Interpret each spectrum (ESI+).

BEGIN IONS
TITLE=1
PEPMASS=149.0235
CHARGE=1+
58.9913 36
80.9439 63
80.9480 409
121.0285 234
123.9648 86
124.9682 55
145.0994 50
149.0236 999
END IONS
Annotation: Ion formula probably C8H5O3+. RT = 542 s

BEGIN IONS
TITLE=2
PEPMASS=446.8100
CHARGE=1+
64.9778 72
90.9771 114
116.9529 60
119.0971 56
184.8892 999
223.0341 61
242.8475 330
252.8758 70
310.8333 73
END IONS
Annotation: Reads as inorganic or metal-containing ion. RT = 543 s

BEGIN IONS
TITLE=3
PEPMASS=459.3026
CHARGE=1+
57.0707 150 C4H9+
91.9099 40
91.9148 34
186.8877 40
230.7548 34
235.0520 523 C12H12O3P+
239.2331 34
269.9318 31
291.1145 533 C16H20O3P+
296.0800 31
347.1779 999 C20H28O3P+
348.1807 48
403.2405 70 C24H36O3P+ (loss of C4H8)
END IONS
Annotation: Likely formula C28H43O3P ([M+H]+, ion C28H44O3P+). Class: Benzene and substituted derivatives. RT = 548 s.
Ranked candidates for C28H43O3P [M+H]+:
- bis(2,4-ditert-butylphenyl) hydrogen phosphite, CC(C)(C)c1ccc(OP(O)Oc2ccc(C(C)(C)C)cc2C(C)(C)C)c(C(C)(C)C)c1 (49%)
- bis(3,5-ditert-butylphenyl) hydrogen phosphite, CC(C)(C)c1cc(OP(O)Oc2cc(C(C)(C)C)cc(C(C)(C)C)c2)cc(C(C)(C)C)c1 (3%)
- bis(3,4-ditert-butylphenyl) hydrogen phosphite, CC(C)(C)c1ccc(OP(O)Oc2ccc(C(C)(C)C)c(C(C)(C)C)c2)cc1C(C)(C)C (3%)
- not listed (45%)

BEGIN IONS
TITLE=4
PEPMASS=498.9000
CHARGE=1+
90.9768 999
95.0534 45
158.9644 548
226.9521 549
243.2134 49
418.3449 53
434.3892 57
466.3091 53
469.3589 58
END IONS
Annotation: Likely salt cluster ion: C7H3O10F6Na6+. RT = 551 s

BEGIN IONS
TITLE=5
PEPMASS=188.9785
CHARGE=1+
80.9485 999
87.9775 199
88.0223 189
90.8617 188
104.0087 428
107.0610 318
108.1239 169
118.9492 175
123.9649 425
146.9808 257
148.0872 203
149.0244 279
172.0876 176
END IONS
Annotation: Reads as inorganic or metal-containing ion. This scan alone may not settle the call. RT = 551 s

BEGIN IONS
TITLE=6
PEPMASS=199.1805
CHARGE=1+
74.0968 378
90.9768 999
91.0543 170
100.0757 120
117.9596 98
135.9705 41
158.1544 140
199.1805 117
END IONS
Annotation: Ion formula probably C11H23N2O+. Much of the strong signal is not assigned to this ion. RT = 555 s

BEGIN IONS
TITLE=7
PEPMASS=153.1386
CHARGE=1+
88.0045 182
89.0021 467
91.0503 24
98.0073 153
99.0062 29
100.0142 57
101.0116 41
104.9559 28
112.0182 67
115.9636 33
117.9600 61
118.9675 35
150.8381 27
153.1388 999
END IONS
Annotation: Ion formula C9H17N2+; adduct and structure open. Another ion of the same compound would help confirm this. RT = 555 s

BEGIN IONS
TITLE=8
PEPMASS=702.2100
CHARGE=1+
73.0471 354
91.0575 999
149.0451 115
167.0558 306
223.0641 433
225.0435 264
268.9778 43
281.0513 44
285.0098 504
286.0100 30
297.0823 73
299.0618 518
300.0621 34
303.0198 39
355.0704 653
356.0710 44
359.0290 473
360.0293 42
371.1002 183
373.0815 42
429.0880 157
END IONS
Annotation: Reads as siloxane background ion. RT = 556 s

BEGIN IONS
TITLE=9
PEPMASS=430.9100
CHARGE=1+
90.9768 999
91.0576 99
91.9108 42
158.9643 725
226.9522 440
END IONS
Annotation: Reads as inorganic or metal-containing ion. RT = 557 s

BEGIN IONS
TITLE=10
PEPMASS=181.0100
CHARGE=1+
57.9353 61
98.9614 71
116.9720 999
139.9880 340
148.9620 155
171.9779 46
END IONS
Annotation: Reads as inorganic or metal-containing ion. RT = 558 s

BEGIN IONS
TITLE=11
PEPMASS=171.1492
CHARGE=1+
55.0548 29
72.0447 555 C3H6NO+ (loss of C6H13N)
83.0858 150 C6H11+ (loss of C3H8N2O)
89.0711 807 C3H9N2O+ (loss of C6H10)
116.9720 53
171.1494 999 precursor
END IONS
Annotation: Likely formula C9H18N2O ([M+H]+, ion C9H19N2O+). RT = 560 s.
Ranked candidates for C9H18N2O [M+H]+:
- 3-Cyclohexyl-1,1-dimethylurea, CN(C)C(=O)NC1CCCCC1 (28%)
- not listed (72%)

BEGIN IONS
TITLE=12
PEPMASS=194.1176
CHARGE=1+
58.0658 205 C3H8N+
78.9243 26
107.0490 36 C7H7O+ (loss of C4H9NO)
135.0443 708 C8H7O2+ (loss of C3H9N)
148.9772 49
151.9746 26
152.1433 27
194.1176 999 precursor
END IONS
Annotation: Tentatively (4-carboxyphenyl)methyl-trimethylazanium, C[N+](C)(C)Cc1ccc(C(=O)O)cc1 or a related isomer (C11H16NO2, [M]+). RT = 561 s.
Ranked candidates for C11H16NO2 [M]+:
- (4-carboxyphenyl)methyl-trimethylazanium, C[N+](C)(C)Cc1ccc(C(=O)O)cc1 (35%)
- (3-carboxyphenyl)methyl-trimethylazanium, C[N+](C)(C)Cc1cccc(C(=O)O)c1 (6%)
- not listed (59%)

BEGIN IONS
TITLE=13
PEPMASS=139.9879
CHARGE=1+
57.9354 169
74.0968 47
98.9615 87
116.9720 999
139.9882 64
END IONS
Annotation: Reads as inorganic or metal-containing ion. RT = 564 s

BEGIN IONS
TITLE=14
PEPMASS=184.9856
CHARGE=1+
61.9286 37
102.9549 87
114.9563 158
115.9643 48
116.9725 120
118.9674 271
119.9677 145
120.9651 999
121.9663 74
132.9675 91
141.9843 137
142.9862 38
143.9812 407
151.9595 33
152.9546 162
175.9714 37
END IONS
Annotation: Reads as inorganic or metal-containing ion. RT = 570 s

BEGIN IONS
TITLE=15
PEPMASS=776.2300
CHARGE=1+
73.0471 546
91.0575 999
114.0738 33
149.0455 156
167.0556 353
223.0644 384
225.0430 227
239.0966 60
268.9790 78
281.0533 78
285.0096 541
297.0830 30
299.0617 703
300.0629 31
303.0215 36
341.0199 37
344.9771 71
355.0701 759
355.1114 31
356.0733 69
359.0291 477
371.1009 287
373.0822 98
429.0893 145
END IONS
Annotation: Reads as siloxane background ion. RT = 576 s

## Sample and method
Sample origin: Rattus norvegicus
Mass spectrometer: Q Exactive
Preparation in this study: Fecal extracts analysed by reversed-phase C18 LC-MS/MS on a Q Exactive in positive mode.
Run details: setting: normal light-dark cycle; treatment: prebiotic diet; material: feces
Study: ONR Primary - Rat - fecal
MassIVE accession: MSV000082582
